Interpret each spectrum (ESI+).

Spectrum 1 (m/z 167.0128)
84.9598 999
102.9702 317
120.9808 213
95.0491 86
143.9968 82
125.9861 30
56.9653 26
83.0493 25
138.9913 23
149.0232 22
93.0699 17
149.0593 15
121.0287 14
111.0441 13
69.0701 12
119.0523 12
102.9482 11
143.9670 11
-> Reads as inorganic or metal-containing ion. Confidence 0.80. tR 5.7 min.

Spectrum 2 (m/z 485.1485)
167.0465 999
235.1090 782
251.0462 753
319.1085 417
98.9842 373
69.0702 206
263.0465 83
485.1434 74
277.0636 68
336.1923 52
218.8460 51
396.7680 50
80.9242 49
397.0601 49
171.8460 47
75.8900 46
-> Best ion formula, uncertain: C22H31O8P2+. Confidence 0.66. tR 5.8 min.
Fragment ions: 69.0702 C5H9+ | 98.9842 H4O4P+ | 167.0465 C5H12O4P+ | 235.1090 C10H20O4P+ | 251.0462 C12H12O4P+ | 263.0465 C13H12O4P+ | 319.1085 C17H20O4P+ (loss of C5H11O4P) | 397.0601 C17H19O7P2+ (loss of C5H12O) | 485.1434 C22H31O8P2+ precursor
Candidates for C22H30O8P2 [M+H]+, with the chance of each: CC1(C)COP(=O)(OCC(C)(C)COP(=O)(Oc2ccccc2)Oc2ccccc2)OC1 (in silico) 19% | none of these 81%

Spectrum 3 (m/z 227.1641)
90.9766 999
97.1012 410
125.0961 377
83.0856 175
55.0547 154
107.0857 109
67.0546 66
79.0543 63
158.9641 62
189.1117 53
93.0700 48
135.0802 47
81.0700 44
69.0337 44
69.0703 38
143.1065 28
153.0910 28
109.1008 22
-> Ion formula C13H23O3+; adduct and structure open. Confidence 0.99. tR 5.9 min.
Fragment ions: 55.0547 C4H7+ (loss of C9H16O3) | 67.0546 C5H7+ (loss of C8H16O3) | 69.0337 C4H5O+ (loss of C9H18O2) | 79.0543 C6H7+ (loss of C7H16O3) | 81.0700 C6H9+ (loss of C7H14O3) | 83.0856 C6H11+ (loss of C7H12O3) | 93.0700 C7H9+ (loss of C6H14O3) | 97.1012 C7H13+ (loss of C6H10O3) | 107.0857 C8H11+ (loss of C5H12O3) | 125.0961 C8H13O+ (loss of C5H10O2)
Candidates for C13H24O4 [M+H-H2O]+, with the chance of each: 9-butoxy-9-oxononanoic acid, CCCCOC(=O)CCCCCCCC(=O)O (in silico) 11% | 9-(2-methylpropoxy)-9-oxononanoic acid, CC(C)COC(=O)CCCCCCCC(=O)O (in silico) 4% | none of these 85%

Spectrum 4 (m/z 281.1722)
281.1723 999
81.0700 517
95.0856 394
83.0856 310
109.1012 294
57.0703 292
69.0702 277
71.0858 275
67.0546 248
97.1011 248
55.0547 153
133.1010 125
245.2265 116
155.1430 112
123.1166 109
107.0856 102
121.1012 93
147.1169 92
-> Best ion formula, uncertain: C14H26NaO4+. Confidence 0.76. tR 6.0 min.
Fragment ions: 55.0547 C4H7+ | 57.0703 C4H9+ | 67.0546 C5H7+ | 69.0702 C5H9+ | 71.0858 C5H11+ | 81.0700 C6H9+ | 83.0856 C6H11+ (loss of C8H15NaO4) | 95.0856 C7H11+ (loss of C7H15NaO4) | 97.1011 C7H13+ (loss of C7H13NaO4) | 107.0856 C8H11+ (loss of C6H15NaO4) | 109.1012 C8H13+ (loss of C6H13NaO4) | 121.1012 C9H13+ (loss of C5H13NaO4) | 123.1166 C9H15+ (loss of C5H11NaO4) | 133.1010 C10H13+ (loss of C4H13NaO4) | 147.1169 C11H15+ (loss of C3H11NaO4) | 155.1430 C10H19O+ (loss of C4H7NaO3) | 281.1723 C14H26NaO4+ precursor

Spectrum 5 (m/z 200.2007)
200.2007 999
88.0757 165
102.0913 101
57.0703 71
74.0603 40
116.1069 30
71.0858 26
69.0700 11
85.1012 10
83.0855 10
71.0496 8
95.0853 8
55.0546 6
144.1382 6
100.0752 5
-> [M+H]+ of C12H25NO; probably Dodecanamide, CCCCCCCCCCCC(N)=O or a near isomer. Likely class: Fatty Acyls. Confidence 0.76. tR 6.0 min.
Fragment ions: 57.0703 C4H9+ (loss of C8H17NO) | 69.0700 C5H9+ (loss of C7H17NO) | 71.0496 C4H7O+ (loss of C8H19N) | 71.0858 C5H11+ (loss of C7H15NO) | 74.0603 C3H8NO+ (loss of C9H18) | 83.0855 C6H11+ (loss of C6H15NO) | 85.1012 C6H13+ (loss of C6H13NO) | 88.0757 C4H10NO+ (loss of C8H16) | 95.0853 C7H11+ (loss of C5H15NO) | 102.0913 C5H12NO+ (loss of C7H14) | 116.1069 C6H14NO+ (loss of C6H12) | 200.2007 C12H26NO+ precursor
Candidates for C12H25NO [M+H]+, with the chance of each: Dodecanamide, CCCCCCCCCCCC(N)=O 76% | none of these 24%

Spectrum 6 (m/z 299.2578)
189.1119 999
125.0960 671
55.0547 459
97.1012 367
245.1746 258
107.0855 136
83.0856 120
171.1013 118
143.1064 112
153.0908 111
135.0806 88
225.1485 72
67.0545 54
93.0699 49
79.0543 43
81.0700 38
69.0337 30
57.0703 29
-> Ion formula C18H35O3+; adduct and structure open. Confidence 1.00. tR 6.0 min.
Fragment ions: 55.0547 C4H7+ | 67.0545 C5H7+ | 79.0543 C6H7+ | 83.0856 C6H11+ | 93.0699 C7H9+ | 97.1012 C7H13+ | 107.0855 C8H11+ (loss of C10H24O3) | 125.0960 C8H13O+ (loss of C10H22O2) | 135.0806 C9H11O+ (loss of C9H24O2) | 143.1064 C8H15O2+ (loss of C10H20O) | 153.0908 C9H13O2+ (loss of C9H22O) | 171.1013 C9H15O3+ (loss of C9H20)

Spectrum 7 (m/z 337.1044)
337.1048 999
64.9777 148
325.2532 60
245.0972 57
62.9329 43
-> Best ion formula, uncertain: C18H18NaO5+. This scan alone may not settle the call. tR 6.1 min.

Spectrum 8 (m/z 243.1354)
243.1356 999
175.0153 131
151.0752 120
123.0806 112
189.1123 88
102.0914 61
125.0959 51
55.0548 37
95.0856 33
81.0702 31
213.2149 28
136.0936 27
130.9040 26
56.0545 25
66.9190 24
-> Ion formula C14H20NaO2+; adduct and structure open. This ion alone may not settle the call. tR 6.1 min.

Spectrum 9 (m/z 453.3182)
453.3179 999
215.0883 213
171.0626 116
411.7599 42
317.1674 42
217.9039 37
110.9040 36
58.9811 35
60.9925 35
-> Best ion formula, uncertain: C24H46NaO6+. Confidence 0.71. tR 6.2 min.
Fragment ions: 60.9925 CHO3+ | 171.0626 C6H12NaO4+ | 215.0883 C8H16NaO5+ | 453.3179 C24H46NaO6+ precursor

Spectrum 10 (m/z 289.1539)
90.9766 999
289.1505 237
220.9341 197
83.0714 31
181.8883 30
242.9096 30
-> Best ion formula, uncertain: C12H27NaO4P+. This scan alone may not settle the call. Some main peaks are unassigned, so the spectrum may be mixed. tR 6.2 min.

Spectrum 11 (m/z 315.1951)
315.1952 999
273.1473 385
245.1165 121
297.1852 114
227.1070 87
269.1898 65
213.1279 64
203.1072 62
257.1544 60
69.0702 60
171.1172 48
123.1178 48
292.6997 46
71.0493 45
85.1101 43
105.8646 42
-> Ion formula C20H27O3+; adduct and structure open. Confidence 0.99. tR 6.3 min.
Fragment ions: 69.0702 C5H9+ | 71.0493 C4H7O+ | 171.1172 C13H15+ (loss of C7H12O3) | 203.1072 C13H15O2+ (loss of C7H12O) | 213.1279 C15H17O+ (loss of C5H10O2) | 227.1070 C15H15O2+ (loss of C5H12O) | 245.1165 C15H17O3+ (loss of C5H10) | 257.1544 C17H21O2+ (loss of C3H6O) | 269.1898 C19H25O+ (loss of CH2O2) | 297.1852 C20H25O2+ (loss of H2O) | 315.1952 C20H27O3+ precursor
Candidates, with the chance of each: 6-hydroxy-5,6-dehydrosugiol, CC(C)c1cc2c(cc1O)C1(C)CCCC(C)(C)C1=C(O)C2=O as [M+H]+ 7% | Horminone, CC(C)C1=C(O)C2=C(C(=O)C1=O)C1(C)CCCC(C)(C)C1CC2O as [M+H-H2O]+ 7% | salvinolone, CC(C)c1cc2c(c(O)c1O)C1(C)CCCC(C)(C)C1=CC2=O as [M+H]+ 5% | none of these 81%

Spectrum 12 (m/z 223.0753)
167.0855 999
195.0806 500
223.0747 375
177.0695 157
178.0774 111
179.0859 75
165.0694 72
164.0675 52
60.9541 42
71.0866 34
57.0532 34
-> C15H11O2+; most likely C15H10O2 as [M+H]+. No structure assigned. Confidence 0.72. tR 6.3 min.
Fragment ions: 165.0694 C13H9+ (loss of C2H2O2) | 167.0855 C13H11+ (loss of C2O2) | 177.0695 C14H9+ (loss of CH2O2) | 178.0774 C14H10+• | 179.0859 C14H11+ (loss of CO2) | 195.0806 C14H11O+ (loss of CO) | 223.0747 C15H11O2+ precursor
Candidates for C15H10O2 [M+H]+, with the chance of each: benzalcoumaranone, O=C1Oc2ccccc2C1=Cc1ccccc1 26% | 3-(phenylmethylene)-1-isobenzofuranone, O=C1OC(=Cc2ccccc2)c2ccccc21 7% | 3-Phenylcoumarin, O=c1oc2ccccc2cc1-c1ccccc1 6% | 4-phenylisochromen-1-one, O=c1occ(-c2ccccc2)c2ccccc12 3% | none of these 58%

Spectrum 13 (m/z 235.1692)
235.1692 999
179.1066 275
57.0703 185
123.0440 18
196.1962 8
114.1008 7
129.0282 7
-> [M+H]+ of C15H22O2, probably 3,5-Ditert-butyl-4-hydroxybenzaldehyde, CC(C)(C)c1cc(C=O)cc(C(C)(C)C)c1O. Confidence 0.88. tR 6.3 min.
Fragment ions: 57.0703 C4H9+ (piece *C(C)(C)C) | 123.0440 C7H7O2+ (loss of C8H16) | 179.1066 C11H15O2+ (piece *c1cc(C=O)cc(C(C)(C)C)c1O) | 235.1692 C15H23O2+ precursor
Candidates for C15H22O2 [M+H]+, with the chance of each: 3,5-Ditert-butyl-4-hydroxybenzaldehyde, CC(C)(C)c1cc(C=O)cc(C(C)(C)C)c1O 88% | 3,5-Di-tert-butylsalicylaldehyde, CC(C)(C)c1cc(C=O)c(O)c(C(C)(C)C)c1 6% | none of these 6%

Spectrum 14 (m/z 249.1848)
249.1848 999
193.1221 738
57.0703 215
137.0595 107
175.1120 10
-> [M+H]+ of C16H24O2, probably 3',5'-Bis(tert-butyl)-4'-hydroxyacetophenone, CC(=O)c1cc(C(C)(C)C)c(O)c(C(C)(C)C)c1. Confidence 0.76. tR 6.3 min.
Fragment ions: 57.0703 C4H9+ (piece *C(C)(C)C) | 137.0595 C8H9O2+ (loss of C8H16) | 193.1221 C12H17O2+ (piece *c1cc(C(C)=O)cc(C(C)(C)C)c1O) | 249.1848 C16H25O2+ precursor
Candidates for C16H24O2 [M+H]+, with the chance of each: 3',5'-Bis(tert-butyl)-4'-hydroxyacetophenone, CC(=O)c1cc(C(C)(C)C)c(O)c(C(C)(C)C)c1 76% | 1-(3,5-ditert-butyl-2-hydroxyphenyl)ethanone, CC(=O)c1cc(C(C)(C)C)cc(C(C)(C)C)c1O 3% | 7-tert-butyl-2,2,8-trimethyl-3,4-dihydrochromen-6-ol, Cc1c2c(cc(O)c1C(C)(C)C)CCC(C)(C)O2 3% | none of these 18%

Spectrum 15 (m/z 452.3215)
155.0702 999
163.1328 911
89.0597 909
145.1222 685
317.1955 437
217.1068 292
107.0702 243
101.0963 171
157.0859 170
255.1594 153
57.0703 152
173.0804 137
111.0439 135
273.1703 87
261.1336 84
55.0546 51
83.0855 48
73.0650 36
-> [M+NH4]+ of C22H42O8, probably Bis[2-(2-butoxyethoxy)ethyl] hexandioate, CCCCOCCOCCOC(=O)CCCCC(=O)OCCOCCOCCCC. Confidence 0.71. tR 6.4 min.
Fragment ions: 55.0546 C4H7+ | 57.0703 C4H9+ (piece *CCCC) | 83.0855 C6H11+ | 89.0597 C4H9O2+ | 101.0963 C6H13O+ (piece *CCOCCCC) | 107.0702 C4H11O3+ | 111.0439 C6H7O2+ | 145.1222 C8H17O2+ (piece *CCOCCOCCCC) | 155.0702 C8H11O3+ | 157.0859 C8H13O3+ | 163.1328 C8H19O3+ (piece *OCCOCCOCCCC) | 173.0804 C8H13O4+ | 217.1068 C10H17O5+
Candidates for C22H42O8 [M+NH4]+, with the chance of each: Bis[2-(2-butoxyethoxy)ethyl] hexandioate, CCCCOCCOCCOC(=O)CCCCC(=O)OCCOCCOCCCC 71% | bis[2-(2-butoxyethoxy)ethyl] 2-propylpropanedioate, CCCCOCCOCCOC(=O)C(CCC)C(=O)OCCOCCOCCCC 3% | none of these 26%

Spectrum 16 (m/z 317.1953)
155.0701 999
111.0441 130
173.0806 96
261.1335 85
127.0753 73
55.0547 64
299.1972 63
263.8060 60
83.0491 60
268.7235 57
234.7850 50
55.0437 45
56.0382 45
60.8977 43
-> Best ion formula, uncertain: C16H29O6+. Confidence 0.81. tR 6.4 min.
Fragment ions: 55.0547 C4H7+ | 83.0491 C5H7O+ | 111.0441 C6H7O2+ | 127.0753 C7H11O2+ (loss of C9H18O4) | 155.0701 C8H11O3+ (loss of C8H18O3) | 173.0806 C8H13O4+ (loss of C8H16O2) | 261.1335 C12H21O6+ (loss of C4H8)
Candidates for C16H30O7 [M+H-H2O]+, with the chance of each: 6-[2-[2-(2-butoxyethoxy)ethoxy]ethoxy]-6-oxohexanoic acid, CCCCOCCOCCOCCOC(=O)CCCCC(=O)O 18% | CCCCOCCOCCOC(=O)CCCCC(=O)OCCO (in silico) 6% | none of these 76%

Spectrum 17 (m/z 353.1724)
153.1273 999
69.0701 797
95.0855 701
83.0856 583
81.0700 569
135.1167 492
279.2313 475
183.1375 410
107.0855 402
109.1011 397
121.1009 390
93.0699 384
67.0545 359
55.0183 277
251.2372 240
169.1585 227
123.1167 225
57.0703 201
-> Best ion formula, uncertain: C20H26NaO4+. Confidence 0.53. tR 6.5 min.
Fragment ions: 55.0183 C3H3O+ | 57.0703 C4H9+ | 67.0545 C5H7+ | 69.0701 C5H9+ | 81.0700 C6H9+ | 83.0856 C6H11+ | 93.0699 C7H9+ | 95.0855 C7H11+ | 107.0855 C8H11+ | 109.1011 C8H13+ | 121.1009 C9H13+ | 123.1167 C9H15+ | 135.1167 C10H15+ | 153.1273 C10H17O+ | 169.1585 C11H21O+ (loss of C9H5NaO3) | 183.1375 C11H19O2+ (loss of C9H7NaO2)

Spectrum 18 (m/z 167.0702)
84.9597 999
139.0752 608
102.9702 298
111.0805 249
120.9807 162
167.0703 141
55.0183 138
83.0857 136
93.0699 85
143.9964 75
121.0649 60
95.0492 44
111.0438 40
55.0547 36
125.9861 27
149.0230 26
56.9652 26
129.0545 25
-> Ion formula C9H11O3+; adduct and structure open. Some main peaks are unassigned, so the spectrum may be mixed. tR 6.5 min.

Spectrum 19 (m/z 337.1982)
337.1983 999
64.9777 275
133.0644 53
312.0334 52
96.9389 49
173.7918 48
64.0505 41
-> Best ion formula, uncertain: C17H30NaO5+. This ion alone may not settle the call. tR 6.5 min.

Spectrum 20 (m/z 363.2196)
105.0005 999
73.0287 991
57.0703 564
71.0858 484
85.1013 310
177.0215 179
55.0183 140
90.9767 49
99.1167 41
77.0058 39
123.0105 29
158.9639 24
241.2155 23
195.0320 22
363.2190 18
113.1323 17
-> Best ion formula, uncertain: C18H35O5S+. Confidence 0.80. tR 6.6 min.
Fragment ions: 55.0183 C3H3O+ | 57.0703 C4H9+ | 71.0858 C5H11+ | 73.0287 C3H5O2+ | 85.1013 C6H13+ | 99.1167 C7H15+ | 105.0005 C3H5O2S+ | 177.0215 C6H9O4S+ (loss of C12H26O) | 363.2190 C18H35O5S+ precursor
Candidates for C18H34O5S [M+H]+, with the chance of each: CCCCCCCCCCCCOC(=O)CCS(=O)CCC(=O)O (in silico) 17% | none of these 83%

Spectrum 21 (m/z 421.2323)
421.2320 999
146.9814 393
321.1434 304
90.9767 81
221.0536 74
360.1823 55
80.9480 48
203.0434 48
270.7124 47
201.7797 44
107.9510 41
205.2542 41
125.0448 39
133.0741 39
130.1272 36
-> [M+Na]+ of C18H39O7P, probably Tri(butoxyethyl)phosphate, CCCCOCCOP(=O)(OCCOCCCC)OCCOCCCC. Likely class: Organic phosphoric acids and derivatives. This scan alone may not settle the call. Confidence 0.83. tR 6.6 min.
Fragment ions: 146.9814 C2H5NaO4P+ | 203.0434 C6H13NaO4P+ | 321.1434 C12H27NaO6P+ (loss of C6H12O) | 421.2320 C18H39NaO7P+ precursor
Candidates for C18H39O7P [M+Na]+, with the chance of each: Tri(butoxyethyl)phosphate, CCCCOCCOP(=O)(OCCOCCCC)OCCOCCCC 83% | none of these 17%

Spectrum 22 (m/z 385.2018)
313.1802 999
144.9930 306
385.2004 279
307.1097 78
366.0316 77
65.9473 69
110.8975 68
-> Best ion formula, uncertain: C18H34NaO5S+. This scan alone may not settle the call. Confidence 0.69. tR 6.6 min.
Fragment ions: 144.9930 C3H6NaO3S+ | 313.1802 C15H30NaO3S+ (loss of C3H4O2) | 385.2004 C18H34NaO5S+ precursor

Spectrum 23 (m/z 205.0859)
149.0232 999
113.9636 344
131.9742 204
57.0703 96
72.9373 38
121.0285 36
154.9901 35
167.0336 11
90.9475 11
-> [M+H-H2O]+ of C12H14O4, probably Monobutyl phthalate, CCCCOC(=O)c1ccccc1C(=O)O. Likely class: Benzene and substituted derivatives. Confidence 0.74. tR 6.8 min.
Fragment ions: 57.0703 C4H9+ (piece *CCCC) | 149.0232 C8H5O3+ (piece *C(=O)c1ccccc1C(=O)O)
Candidates for C12H14O4 [M+H-H2O]+, with the chance of each: Monobutyl phthalate, CCCCOC(=O)c1ccccc1C(=O)O 74% | none of these 26%

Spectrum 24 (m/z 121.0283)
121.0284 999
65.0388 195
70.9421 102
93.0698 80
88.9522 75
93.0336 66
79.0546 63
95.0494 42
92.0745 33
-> [M+H-H2O]+ of C7H6O3, probably Salicylic acid, O=C(O)c1ccccc1O. tR 6.8 min.

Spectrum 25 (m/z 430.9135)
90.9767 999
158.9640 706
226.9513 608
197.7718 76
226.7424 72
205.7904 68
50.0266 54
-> Reads as salt cluster ion (C6H6O12Na7+). Confidence 0.84. tR 7.0 min.

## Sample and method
Source given for the study: environmental samples
Mass spectrometer: Q Exactive
Method: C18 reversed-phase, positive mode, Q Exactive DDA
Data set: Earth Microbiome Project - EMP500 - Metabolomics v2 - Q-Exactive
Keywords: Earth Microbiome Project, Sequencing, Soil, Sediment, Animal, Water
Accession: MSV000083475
